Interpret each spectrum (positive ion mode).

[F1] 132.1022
strong (>30%): 132.1026 [precursor] 86.0974 [C5H12N+ (CH2O2 lost)]
medium (5-30%): 87.1021 91.0394 113.9602 86.0365 114.9363 78.0271
Assignment: Tentatively Leucine, CC(C)CC(N)C(=O)O or a related isomer (C6H13NO2, [M+H]+). Elutes at 349 s.
Possible structures for C6H13NO2 [M+H]+ (probability): Leucine, CC(C)CC(N)C(=O)O 59%; Isoleucine, CCC(C)C(N)C(=O)O 7%; other 34%

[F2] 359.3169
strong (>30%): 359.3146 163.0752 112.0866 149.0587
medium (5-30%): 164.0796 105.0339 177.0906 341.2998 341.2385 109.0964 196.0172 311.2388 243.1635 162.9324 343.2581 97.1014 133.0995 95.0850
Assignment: Ion formula probably C21H43O4+. Elutes at 346 s.

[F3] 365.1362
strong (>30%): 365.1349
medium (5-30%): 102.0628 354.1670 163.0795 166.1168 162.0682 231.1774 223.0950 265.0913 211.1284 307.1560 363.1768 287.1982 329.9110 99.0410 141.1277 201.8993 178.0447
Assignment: Ion formula probably C20H22NaO5+. This ion alone may not settle the call. Elutes at 344 s.

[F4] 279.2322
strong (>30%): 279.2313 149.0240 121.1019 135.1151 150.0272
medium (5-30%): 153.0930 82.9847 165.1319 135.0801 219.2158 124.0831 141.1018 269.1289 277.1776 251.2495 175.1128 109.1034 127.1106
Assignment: Ion formula probably C18H31O2+. Some main peaks are unassigned, so the spectrum may be mixed. Elutes at 345 s.

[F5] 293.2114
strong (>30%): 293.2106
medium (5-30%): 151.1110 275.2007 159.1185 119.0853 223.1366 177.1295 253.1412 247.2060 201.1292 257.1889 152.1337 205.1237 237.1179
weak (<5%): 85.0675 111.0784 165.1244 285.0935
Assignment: Ion formula C18H29O3+; adduct and structure open. Elutes at 342 s.

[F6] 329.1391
strong (>30%): 149.0605 [C9H9O2+ (C10H12O3 lost)] 163.0761 [C10H11O2+ (C9H10O3 lost)]
medium (5-30%): 119.0495 [C8H7O+] 105.0342 [C7H5O+] 295.2271 293.2112 150.0623 120.0544 164.0783
weak (<5%): 123.0800 [C8H11O+] 151.0646 295.1934 171.0985 277.2152 311.2251 209.1145 275.1992 296.2321
Assignment: C19H21O5+; most likely C19H20O5 as [M+H]+. No structure assigned. A better scan would help confirm this. Elutes at 347 s.

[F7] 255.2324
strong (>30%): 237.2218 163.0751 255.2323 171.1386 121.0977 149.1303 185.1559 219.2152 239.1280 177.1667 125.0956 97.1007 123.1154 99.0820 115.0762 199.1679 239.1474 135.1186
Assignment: Ion formula C16H31O2+; adduct and structure open. Some main peaks are unassigned, so the spectrum may be mixed. Elutes at 346 s.

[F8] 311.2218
strong (>30%): 293.2115 [C18H29O3+ (H2O lost)]
medium (5-30%): 294.2144 277.2167 295.2260 99.0800 [C6H11O+] 275.1967 109.1001 193.1382 151.1077 265.2169 [C17H29O2+ (CH2O2 lost)] 211.1297 309.2078
weak (<5%): 83.0463 309.2156 123.1159 [C9H15+ (C9H16O4 lost)] 173.1402 107.0813 125.1305
Assignment: C18H31O4+; most likely C18H30O4 as [M+H]+. No structure assigned. Elutes at 344 s.

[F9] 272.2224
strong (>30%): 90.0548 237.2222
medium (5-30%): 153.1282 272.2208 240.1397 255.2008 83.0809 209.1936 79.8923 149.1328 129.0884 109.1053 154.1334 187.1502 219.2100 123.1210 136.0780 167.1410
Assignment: Ion formula C15H30NO3+; adduct and structure open. Some main peaks are unassigned, so the spectrum may be mixed. Elutes at 350 s.

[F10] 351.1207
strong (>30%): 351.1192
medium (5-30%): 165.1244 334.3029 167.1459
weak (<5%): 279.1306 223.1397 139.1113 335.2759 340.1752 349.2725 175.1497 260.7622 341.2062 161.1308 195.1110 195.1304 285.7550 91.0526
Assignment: Ion formula C19H20NaO5+; adduct and structure open. This ion alone may not settle the call. Elutes at 346 s.

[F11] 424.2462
strong (>30%): 265.2512 [C18H33O+ (CH6NO6P lost)] 326.2676 [C19H36NO3+ (H3PO4 lost)]
medium (5-30%): 266.2496 [C17H32NO+ (C2H7O6P lost)] 327.2650 264.2695 [C18H34N+ (CH5O7P lost)] 95.0868 424.2415 [precursor] 180.9867 184.0035 192.1045 143.0828 147.0836 144.0856 201.1236 226.1130 164.0992 130.0522 97.1012 [C7H13+]
Assignment: Ion formula probably C19H39NO7P+. Elutes at 357 s.
Possible structures for C19H38NO7P [M+H]+ (probability): 2-(hexadecanoylamino)-3-phosphonooxypropanoic acid, CCCCCCCCCCCCCCCC(=O)NC(COP(=O)(O)O)C(=O)O 42%; [(2S)-2-(dodecanoylamino)-3-phosphonooxypropyl] butanoate, CCCCCCCCCCCC(=O)NC(COC(=O)CCC)COP(=O)(O)O 7%; other 51%

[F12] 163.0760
strong (>30%): 163.0758 [precursor] 105.0333 [C7H5O+ (C3H6O lost)]
medium (5-30%): 106.0366
weak (<5%): 91.0530 143.9950 75.9549 76.9317 146.0681
Assignment: Ion formula C10H11O2+; adduct and structure open. A better scan would help confirm this. Elutes at 361 s.
Possible structures for C10H10O2 [M+H]+ (probability): Benzoylacetone, CC(=O)CC(=O)c1ccccc1 44%; Allyl benzoate, C=CCOC(=O)c1ccccc1 9%; other 47%

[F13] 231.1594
strong (>30%): 101.0238 [C4H5O3+ (C8H18O lost)] 157.0868 [C8H13O3+ (C4H10O lost)]
medium (5-30%): 231.1557 190.7733 150.8782 115.0790 208.9162 109.8513
weak (<5%): 152.1530 175.1445 135.1172 [C10H15+ (C2H8O4 lost)] 119.0340 [C4H7O4+ (C8H16 lost)] 175.1156 195.0971 218.9785 99.0035 180.0104 177.1284
Assignment: Tentatively Dibutyl succinate, CCCCOC(=O)CCC(=O)OCCCC or a related isomer (C12H22O4, [M+H]+). A better scan would help confirm this. Elutes at 342 s.
Possible structures for C12H22O4 [M+H]+ (probability): Dibutyl succinate, CCCCOC(=O)CCC(=O)OCCCC 31%; 4-octoxy-4-oxobutanoic acid, CCCCCCCCOC(=O)CCC(=O)O 3%; other 66%

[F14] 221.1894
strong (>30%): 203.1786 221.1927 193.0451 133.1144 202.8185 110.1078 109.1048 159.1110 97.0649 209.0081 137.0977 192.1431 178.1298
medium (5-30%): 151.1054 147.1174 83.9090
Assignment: Precursor loses H2O to 203.1786. By mass alone: 147.1174 C11H15+. Elutes at 342 s.

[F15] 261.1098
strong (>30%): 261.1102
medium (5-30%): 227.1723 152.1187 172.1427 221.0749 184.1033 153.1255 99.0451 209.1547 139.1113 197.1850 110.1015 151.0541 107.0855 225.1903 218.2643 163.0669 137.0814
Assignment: Ion formula C13H18NaO4+; adduct and structure open. This ion alone may not settle the call. Elutes at 347 s.

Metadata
Species: Homo sapiens
Mass spectrometer: maXis
Study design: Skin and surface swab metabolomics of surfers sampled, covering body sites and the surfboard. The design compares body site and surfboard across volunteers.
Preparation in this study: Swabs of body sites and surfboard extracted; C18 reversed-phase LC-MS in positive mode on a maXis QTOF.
Run details: method: C18 reversed phase, positive mode, maXis; material: skin swab: Hand
Data set: Surferbiome Ireland
